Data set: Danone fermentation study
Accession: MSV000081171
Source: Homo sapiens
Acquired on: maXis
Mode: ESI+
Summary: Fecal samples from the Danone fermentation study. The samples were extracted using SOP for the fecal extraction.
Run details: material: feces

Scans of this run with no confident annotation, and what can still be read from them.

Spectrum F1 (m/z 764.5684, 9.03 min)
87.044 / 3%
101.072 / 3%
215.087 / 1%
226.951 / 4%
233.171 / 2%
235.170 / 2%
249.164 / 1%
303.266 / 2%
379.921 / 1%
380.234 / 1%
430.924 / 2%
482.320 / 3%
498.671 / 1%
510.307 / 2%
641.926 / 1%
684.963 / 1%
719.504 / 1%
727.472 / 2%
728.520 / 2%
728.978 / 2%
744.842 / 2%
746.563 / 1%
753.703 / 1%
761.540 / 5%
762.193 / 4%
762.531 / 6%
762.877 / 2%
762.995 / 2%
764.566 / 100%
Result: Tentative composition C42H79NNaO9+. Another ion of the same compound would help confirm this.

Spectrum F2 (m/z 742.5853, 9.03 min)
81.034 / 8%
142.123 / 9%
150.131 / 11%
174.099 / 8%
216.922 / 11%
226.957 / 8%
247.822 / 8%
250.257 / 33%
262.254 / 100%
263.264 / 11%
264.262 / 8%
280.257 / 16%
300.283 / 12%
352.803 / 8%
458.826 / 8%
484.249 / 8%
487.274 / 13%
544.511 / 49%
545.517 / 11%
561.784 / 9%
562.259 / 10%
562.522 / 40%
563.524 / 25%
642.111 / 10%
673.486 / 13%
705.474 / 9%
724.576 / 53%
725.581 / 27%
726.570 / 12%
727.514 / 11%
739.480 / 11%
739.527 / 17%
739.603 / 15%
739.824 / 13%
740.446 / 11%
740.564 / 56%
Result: Tentative composition C42H80NO9+.

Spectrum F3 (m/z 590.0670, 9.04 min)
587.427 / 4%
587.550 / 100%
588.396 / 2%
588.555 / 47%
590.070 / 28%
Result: Reads as inorganic or metal-containing ion. This scan alone may not settle the call. Confidence 0.78.

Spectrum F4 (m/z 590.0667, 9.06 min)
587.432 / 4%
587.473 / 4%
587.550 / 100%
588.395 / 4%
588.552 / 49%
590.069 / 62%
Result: Reads as inorganic or metal-containing ion. This scan alone may not settle the call. Confidence 0.78.

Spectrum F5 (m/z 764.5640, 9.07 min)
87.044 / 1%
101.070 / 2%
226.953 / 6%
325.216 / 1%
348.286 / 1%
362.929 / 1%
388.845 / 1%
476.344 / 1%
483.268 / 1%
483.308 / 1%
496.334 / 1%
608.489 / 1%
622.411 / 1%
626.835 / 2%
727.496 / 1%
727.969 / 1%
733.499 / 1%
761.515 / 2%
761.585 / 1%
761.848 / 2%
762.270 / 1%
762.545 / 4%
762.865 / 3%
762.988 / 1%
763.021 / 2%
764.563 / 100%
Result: Tentative composition C42H79NNaO9+. Another ion of the same compound would help confirm this.

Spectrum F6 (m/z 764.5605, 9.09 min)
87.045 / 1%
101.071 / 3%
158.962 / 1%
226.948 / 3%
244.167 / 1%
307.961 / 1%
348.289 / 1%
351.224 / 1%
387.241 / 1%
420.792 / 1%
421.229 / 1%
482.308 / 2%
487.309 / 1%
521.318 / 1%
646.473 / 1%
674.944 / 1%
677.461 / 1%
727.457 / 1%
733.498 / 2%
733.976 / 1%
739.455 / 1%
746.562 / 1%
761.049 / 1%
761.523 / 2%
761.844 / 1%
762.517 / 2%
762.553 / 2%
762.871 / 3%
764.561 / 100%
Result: Tentative composition C42H79NNaO9+. Another ion of the same compound would help confirm this.

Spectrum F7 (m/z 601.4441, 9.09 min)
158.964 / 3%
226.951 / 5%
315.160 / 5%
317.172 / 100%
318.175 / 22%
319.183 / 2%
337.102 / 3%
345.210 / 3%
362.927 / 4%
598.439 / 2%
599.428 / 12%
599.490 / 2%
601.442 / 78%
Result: Tentative composition C37H61O6+. This scan alone may not settle the call.

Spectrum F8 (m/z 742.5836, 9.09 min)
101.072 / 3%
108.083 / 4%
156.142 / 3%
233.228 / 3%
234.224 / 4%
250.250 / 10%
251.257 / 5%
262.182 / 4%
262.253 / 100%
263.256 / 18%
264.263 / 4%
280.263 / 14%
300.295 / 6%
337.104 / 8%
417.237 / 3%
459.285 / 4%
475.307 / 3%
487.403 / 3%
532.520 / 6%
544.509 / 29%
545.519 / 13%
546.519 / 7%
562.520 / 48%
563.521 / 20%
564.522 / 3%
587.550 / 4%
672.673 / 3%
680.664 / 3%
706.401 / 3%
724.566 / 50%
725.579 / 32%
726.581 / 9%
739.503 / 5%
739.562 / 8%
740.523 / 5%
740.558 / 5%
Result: Ion C42H80NO9+, likely [M+H]+ of C42H79NO9; structure open. This scan alone may not settle the call. Confidence 0.75.
Annotated peaks: 262.253 C18H32N+ | 280.263 C18H34NO+ | 544.509 C36H66NO2+ | 562.520 C36H68NO3+ | 725.579 C42H79NO8+•

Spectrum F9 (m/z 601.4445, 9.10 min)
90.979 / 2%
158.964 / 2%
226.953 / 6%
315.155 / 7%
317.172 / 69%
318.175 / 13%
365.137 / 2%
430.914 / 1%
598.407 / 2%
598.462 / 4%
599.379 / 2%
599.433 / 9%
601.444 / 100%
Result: Tentative composition C37H61O6+. This scan alone may not settle the call.

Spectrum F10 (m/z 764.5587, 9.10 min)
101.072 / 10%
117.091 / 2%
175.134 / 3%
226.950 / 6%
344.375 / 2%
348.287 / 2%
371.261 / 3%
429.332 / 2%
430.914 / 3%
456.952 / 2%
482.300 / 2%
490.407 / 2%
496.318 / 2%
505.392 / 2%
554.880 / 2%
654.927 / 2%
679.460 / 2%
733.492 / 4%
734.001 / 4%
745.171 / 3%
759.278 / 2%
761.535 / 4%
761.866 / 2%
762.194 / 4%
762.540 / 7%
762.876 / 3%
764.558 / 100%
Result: Tentative composition C42H80NNaO7P+. Another ion of the same compound would help confirm this.

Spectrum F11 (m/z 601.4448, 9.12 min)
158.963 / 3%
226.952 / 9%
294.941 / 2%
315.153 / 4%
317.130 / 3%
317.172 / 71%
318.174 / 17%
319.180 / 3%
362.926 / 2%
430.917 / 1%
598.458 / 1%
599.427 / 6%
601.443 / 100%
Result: Tentative composition C37H61O6+. This scan alone may not settle the call.

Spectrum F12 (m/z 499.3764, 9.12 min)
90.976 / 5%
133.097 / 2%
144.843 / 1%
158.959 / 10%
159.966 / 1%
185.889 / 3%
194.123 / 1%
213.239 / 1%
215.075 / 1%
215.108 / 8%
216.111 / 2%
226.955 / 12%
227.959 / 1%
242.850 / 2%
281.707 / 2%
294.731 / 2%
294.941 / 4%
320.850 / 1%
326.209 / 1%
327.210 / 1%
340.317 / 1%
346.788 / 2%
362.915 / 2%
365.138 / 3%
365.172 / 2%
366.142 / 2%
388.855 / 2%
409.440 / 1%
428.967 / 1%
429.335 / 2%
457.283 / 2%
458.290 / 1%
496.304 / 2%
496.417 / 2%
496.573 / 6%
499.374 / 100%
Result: Tentative composition C30H52NaO4+. This scan alone may not settle the call.

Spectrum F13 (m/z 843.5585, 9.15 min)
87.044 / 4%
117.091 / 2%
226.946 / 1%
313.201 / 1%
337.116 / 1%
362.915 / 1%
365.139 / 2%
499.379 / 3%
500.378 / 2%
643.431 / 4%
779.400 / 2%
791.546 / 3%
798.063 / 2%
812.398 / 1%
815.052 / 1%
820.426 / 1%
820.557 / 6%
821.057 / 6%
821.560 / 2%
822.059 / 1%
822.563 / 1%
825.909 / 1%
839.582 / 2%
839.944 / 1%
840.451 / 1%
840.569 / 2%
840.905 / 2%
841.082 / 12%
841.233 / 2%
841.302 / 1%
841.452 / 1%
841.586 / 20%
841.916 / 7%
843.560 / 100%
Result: Small ions: 117.091 C6H13O2+, 87.044 C4H7O2+. Formula: undetermined. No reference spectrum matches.

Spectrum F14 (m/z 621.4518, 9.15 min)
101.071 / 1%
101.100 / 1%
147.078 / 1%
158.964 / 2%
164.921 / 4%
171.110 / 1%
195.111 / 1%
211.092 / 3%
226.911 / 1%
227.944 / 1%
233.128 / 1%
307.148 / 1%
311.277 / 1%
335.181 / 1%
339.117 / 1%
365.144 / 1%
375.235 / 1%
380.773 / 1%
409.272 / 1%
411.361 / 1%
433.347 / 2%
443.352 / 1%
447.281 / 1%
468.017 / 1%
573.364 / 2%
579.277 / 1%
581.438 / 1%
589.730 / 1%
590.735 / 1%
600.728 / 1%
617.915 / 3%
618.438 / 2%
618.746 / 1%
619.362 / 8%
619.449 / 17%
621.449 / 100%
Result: Tentative composition C38H62NaO5+. Another ion of the same compound would help confirm this.

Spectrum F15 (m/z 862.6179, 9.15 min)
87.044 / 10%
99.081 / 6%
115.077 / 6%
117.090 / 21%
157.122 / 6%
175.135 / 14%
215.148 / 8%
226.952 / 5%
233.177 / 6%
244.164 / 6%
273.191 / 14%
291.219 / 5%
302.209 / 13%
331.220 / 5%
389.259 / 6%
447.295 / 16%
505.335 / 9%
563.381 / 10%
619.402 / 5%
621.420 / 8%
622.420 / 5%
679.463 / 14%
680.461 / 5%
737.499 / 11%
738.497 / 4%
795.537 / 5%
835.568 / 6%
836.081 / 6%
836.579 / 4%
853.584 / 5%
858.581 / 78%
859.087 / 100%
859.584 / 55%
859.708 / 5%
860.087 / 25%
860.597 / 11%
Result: Small ions: 99.081 C6H11O+, 87.044 C4H7O2+. Formula: undetermined. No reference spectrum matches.

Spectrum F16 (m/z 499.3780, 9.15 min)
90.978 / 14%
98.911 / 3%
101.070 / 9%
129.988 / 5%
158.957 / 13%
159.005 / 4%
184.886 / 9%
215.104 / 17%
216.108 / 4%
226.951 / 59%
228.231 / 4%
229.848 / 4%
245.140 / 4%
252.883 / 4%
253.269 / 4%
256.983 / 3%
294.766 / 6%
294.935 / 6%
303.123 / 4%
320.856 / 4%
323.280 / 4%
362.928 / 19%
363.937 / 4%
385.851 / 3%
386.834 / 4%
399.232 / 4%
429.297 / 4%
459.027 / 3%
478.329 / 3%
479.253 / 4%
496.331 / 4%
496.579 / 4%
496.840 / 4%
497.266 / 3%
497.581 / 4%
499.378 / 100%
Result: Tentative composition C30H52NaO4+. This scan alone may not settle the call.
